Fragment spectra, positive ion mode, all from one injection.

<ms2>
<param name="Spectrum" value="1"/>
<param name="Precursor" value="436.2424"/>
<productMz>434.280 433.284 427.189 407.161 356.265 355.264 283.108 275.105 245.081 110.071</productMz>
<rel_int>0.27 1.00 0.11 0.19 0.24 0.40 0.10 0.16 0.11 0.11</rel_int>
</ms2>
Fragments with one fitting formula: 110.071 C5H8N3+. No confident formula. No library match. Eluted at 4.9 min.

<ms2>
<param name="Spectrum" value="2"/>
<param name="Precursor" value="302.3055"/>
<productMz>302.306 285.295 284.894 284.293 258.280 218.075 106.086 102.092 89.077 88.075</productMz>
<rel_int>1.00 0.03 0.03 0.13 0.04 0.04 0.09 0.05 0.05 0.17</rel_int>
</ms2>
Ion formula C18H40NO2+; adduct and structure open. Eluted at 5.0 min.

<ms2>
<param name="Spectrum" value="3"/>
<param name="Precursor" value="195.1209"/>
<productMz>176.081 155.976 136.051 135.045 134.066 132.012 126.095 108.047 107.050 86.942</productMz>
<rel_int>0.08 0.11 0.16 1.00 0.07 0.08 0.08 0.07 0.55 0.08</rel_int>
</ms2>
Ion formula C11H16NO2+; adduct and structure open. What was isolated is the M+1 isotope of that ion. Eluted at 5.1 min.

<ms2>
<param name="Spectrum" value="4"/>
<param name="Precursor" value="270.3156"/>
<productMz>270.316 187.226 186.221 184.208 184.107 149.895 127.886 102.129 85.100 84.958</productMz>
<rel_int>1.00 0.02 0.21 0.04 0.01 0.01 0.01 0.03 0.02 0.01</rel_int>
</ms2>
Ion formula C18H40N+; adduct and structure open. A better scan would help confirm this. Eluted at 5.4 min.
Peak assignments: 102.129: C6H16N+; 186.221: C12H28N+; 270.316: C18H40N+ precursor

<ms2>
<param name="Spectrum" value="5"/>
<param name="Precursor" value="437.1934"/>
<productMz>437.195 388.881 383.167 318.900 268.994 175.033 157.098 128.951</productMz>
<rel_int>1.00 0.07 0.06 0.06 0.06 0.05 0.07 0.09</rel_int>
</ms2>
Ion formula probably C24H30NaO6+. A better scan would help confirm this. Eluted at 5.4 min.

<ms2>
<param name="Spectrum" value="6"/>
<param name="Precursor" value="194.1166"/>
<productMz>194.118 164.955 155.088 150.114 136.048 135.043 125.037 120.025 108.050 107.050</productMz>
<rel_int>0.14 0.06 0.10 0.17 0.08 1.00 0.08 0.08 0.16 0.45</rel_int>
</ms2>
Ion formula probably C11H16NO2+. A better scan would help confirm this. Eluted at 5.5 min.
Peak assignments: 135.043: C8H7O2+; 194.118: C11H16NO2+ precursor
Structure candidates, most likely first: (4-carboxyphenyl)methyl-trimethylazanium, C[N+](C)(C)Cc1ccc(C(=O)O)cc1 as [M]+ 11%; 2-phenyl-2-(trimethylazaniumyl)acetate, C[N+](C)(C)C(C(=O)[O-])c1ccccc1 as [M+H]+ 3%; C[N+](C)(C)CC(=O)c1ccc(O)cc1 as [M]+ (in silico) 3%; not listed 83%

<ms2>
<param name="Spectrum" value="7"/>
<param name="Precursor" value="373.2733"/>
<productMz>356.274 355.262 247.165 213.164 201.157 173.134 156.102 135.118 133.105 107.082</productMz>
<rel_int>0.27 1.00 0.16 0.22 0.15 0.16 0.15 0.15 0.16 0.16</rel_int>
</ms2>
Ion formula C24H37O3+; adduct and structure open. Eluted at 5.6 min.

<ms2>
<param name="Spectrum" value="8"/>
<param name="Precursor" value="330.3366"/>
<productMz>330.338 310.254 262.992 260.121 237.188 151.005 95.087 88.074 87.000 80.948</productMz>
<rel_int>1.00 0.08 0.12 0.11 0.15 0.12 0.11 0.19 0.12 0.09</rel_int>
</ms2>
Ion formula probably C20H44NO2+. Eluted at 5.7 min.

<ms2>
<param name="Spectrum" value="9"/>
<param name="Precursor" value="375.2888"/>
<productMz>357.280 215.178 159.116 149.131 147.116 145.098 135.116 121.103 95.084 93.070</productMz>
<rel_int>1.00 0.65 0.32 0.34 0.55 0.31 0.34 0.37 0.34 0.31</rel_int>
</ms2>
Ion formula C24H39O3+; adduct and structure open. Eluted at 5.8 min.

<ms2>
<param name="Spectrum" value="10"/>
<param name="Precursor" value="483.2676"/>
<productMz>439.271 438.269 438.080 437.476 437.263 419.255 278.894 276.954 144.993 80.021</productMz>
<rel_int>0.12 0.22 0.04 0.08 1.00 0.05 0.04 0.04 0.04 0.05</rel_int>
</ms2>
Neutral losses: CH2O2 to 437.263. Ranked ion formulas (unconfirmed): C28H39N2O3S+, score 0.51. If right, neutral C28H38N2O3S, [M+H]+. Assuming C28H39N2O3S+: assigned ions: 437.263 C27H37N2OS+, 419.255 C28H35O3+. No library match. Eluted at 5.8 min.

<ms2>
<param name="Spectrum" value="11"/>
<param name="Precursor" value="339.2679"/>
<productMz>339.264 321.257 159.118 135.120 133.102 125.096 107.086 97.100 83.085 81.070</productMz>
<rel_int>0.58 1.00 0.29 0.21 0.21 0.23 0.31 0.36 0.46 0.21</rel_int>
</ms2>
Neutral losses: H2O to 321.257. Fragments with one fitting formula: 107.086 C8H11+, 83.085 C6H11+, 81.070 C6H9+. No confident formula. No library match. Eluted at 5.9 min.

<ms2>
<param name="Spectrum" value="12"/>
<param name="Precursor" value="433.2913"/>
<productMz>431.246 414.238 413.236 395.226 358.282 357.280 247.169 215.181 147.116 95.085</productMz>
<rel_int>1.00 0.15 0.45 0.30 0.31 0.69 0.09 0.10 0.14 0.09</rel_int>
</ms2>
Ion formula C24H42NaO5+; adduct and structure open. Another ion of the same compound would help confirm this. Some main peaks are unassigned, so the spectrum may be mixed. Eluted at 5.9 min.

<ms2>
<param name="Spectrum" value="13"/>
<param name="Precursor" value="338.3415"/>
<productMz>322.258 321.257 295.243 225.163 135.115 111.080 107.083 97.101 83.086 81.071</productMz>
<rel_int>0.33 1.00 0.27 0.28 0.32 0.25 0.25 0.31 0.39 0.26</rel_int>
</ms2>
Ion formula probably C22H44NO+. Some main peaks are unassigned, so the spectrum may be mixed. Eluted at 5.9 min.

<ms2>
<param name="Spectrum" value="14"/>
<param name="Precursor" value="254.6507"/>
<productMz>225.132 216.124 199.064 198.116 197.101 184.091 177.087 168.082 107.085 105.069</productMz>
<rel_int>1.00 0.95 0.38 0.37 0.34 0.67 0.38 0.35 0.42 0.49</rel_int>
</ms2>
No confident formula. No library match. Eluted at 5.9 min.

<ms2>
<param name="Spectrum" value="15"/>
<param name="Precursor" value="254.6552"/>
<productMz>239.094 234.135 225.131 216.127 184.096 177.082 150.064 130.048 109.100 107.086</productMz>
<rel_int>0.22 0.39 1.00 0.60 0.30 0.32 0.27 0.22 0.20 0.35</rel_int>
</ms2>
No confident formula. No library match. Eluted at 5.9 min.

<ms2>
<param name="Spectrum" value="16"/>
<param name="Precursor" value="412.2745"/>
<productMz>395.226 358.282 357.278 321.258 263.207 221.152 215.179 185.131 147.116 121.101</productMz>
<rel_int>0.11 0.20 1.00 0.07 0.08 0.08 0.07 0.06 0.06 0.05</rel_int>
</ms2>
Fragments with one fitting formula: 147.116 C11H15+, 121.101 C9H13+. No confident formula. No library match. Eluted at 6.0 min.

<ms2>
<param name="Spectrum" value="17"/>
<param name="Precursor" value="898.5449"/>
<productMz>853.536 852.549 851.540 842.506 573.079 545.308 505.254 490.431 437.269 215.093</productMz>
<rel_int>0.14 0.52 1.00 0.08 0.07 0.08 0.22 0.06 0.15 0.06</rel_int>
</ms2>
Ion formula probably C45H82NNaO13P+. Another ion of the same compound would help confirm this. Eluted at 6.0 min.

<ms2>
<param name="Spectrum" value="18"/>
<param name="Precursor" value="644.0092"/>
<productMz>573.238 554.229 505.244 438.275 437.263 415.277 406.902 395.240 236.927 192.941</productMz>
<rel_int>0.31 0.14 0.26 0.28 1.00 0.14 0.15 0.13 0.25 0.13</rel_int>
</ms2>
No confident formula. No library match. Eluted at 6.0 min.

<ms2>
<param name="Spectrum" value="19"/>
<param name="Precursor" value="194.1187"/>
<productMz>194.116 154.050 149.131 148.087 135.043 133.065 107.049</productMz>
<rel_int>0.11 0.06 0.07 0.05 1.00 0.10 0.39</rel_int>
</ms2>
Ion formula probably C11H16NO2+. A better scan would help confirm this. Eluted at 6.0 min.
Peak assignments: 107.049: C7H7O+; 133.065: C9H9O+; 135.043: C8H7O2+; 194.116: C11H16NO2+ precursor
Structure candidates for C11H16NO2 [M]+, most likely first: (4-carboxyphenyl)methyl-trimethylazanium, C[N+](C)(C)Cc1ccc(C(=O)O)cc1 19%; not listed 81%

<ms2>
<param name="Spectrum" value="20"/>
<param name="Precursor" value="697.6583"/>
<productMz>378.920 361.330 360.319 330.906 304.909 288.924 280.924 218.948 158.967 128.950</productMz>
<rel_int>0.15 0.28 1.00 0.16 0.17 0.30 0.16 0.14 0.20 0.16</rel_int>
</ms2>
Ion formula C44H86N2NaO2+; adduct and structure open. A better scan would help confirm this. Some main peaks are unassigned, so the spectrum may be mixed. Eluted at 6.1 min.

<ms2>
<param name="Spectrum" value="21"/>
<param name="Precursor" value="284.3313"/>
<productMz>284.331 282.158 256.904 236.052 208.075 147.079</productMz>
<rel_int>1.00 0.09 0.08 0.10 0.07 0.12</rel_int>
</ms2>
Ion formula probably C19H42N+. Eluted at 6.1 min.

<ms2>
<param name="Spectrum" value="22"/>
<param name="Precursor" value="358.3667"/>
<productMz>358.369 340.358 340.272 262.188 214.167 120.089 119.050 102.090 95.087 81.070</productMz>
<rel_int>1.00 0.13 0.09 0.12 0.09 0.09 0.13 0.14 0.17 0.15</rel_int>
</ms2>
Ion formula C22H48NO2+; adduct and structure open. A better scan would help confirm this. Eluted at 6.2 min.

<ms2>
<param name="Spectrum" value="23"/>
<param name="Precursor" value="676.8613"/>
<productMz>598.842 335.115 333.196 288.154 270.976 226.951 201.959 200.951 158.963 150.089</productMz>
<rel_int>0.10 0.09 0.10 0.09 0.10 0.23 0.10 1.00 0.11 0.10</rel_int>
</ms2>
Reads as inorganic or metal-containing ion. Eluted at 6.3 min.

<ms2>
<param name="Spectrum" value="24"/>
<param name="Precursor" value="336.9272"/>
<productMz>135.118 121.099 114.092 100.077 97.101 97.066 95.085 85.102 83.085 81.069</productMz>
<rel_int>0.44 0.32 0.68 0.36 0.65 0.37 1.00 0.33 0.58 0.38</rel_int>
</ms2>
Fragments with one fitting formula: 135.118 C10H15+, 114.092 C6H12NO+, 97.101 C7H13+, 95.085 C7H11+, 85.102 C6H13+, 83.085 C6H11+, 81.069 C6H9+. No confident formula. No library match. Eluted at 6.4 min.

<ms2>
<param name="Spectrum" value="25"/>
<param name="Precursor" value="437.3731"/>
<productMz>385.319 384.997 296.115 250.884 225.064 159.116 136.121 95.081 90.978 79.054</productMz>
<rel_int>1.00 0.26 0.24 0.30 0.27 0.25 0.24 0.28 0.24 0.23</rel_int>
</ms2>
Fragments with one fitting formula: 79.054 C6H7+. Ranked ion formulas (unconfirmed): C26H49N2O3+, score 0.17. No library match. Eluted at 6.4 min.

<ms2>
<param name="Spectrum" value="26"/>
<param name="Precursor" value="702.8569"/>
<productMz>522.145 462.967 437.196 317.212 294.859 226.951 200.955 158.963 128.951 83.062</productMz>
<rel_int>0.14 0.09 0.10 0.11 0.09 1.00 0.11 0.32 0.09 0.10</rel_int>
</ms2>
Probably not a sample metabolite as such: salt cluster ion, C7H14O21P2Na9+. A better scan would help confirm this. Eluted at 6.4 min.

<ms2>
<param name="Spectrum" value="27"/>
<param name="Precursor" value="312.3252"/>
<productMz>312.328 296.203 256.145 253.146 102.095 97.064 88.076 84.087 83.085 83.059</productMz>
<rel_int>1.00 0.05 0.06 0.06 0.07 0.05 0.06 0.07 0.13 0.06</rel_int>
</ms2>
Ion formula probably C20H42NO+. A better scan would help confirm this. Eluted at 6.4 min.

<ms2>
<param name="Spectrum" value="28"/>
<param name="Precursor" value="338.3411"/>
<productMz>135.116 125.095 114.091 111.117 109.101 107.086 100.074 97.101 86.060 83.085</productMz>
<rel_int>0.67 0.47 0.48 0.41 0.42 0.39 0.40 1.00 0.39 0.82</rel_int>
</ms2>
Likely formula C22H43NO ([M+H]+, ion C22H44NO+). Class: Fatty Acyls. Eluted at 6.5 min.
Peak assignments: 83.085: C6H11+; 86.060: C4H8NO+; 97.101: C7H13+; 107.086: C8H11+; 109.101: C8H13+; 111.117: C8H15+; 114.091: C6H12NO+; 125.095: C8H13O+; 135.116: C10H15+

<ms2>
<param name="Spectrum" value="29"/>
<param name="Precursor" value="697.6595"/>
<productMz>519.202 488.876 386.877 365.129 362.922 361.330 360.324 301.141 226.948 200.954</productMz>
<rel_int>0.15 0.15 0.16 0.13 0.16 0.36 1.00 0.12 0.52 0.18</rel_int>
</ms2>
Ion formula C44H86N2NaO2+; adduct and structure open. A better scan would help confirm this. Some main peaks are unassigned, so the spectrum may be mixed. Eluted at 6.5 min.

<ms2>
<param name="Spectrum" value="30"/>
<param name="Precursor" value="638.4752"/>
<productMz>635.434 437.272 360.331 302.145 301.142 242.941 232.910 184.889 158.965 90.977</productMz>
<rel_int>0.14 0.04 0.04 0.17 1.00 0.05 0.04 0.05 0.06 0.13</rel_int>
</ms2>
Ion formula probably C33H69NO8P+. A better scan would help confirm this. Eluted at 6.5 min.

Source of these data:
MS platform: maXis
Sample metadata: run type: medium control; method: polar C18 reverse phase, positive ESI, maXis Q-ToF; medium: reinforced clostridial medium with bile salts; time: 72 h anaerobic incubation; strain: Clostridium aldenense WAL_18727; extract: methanol
Project: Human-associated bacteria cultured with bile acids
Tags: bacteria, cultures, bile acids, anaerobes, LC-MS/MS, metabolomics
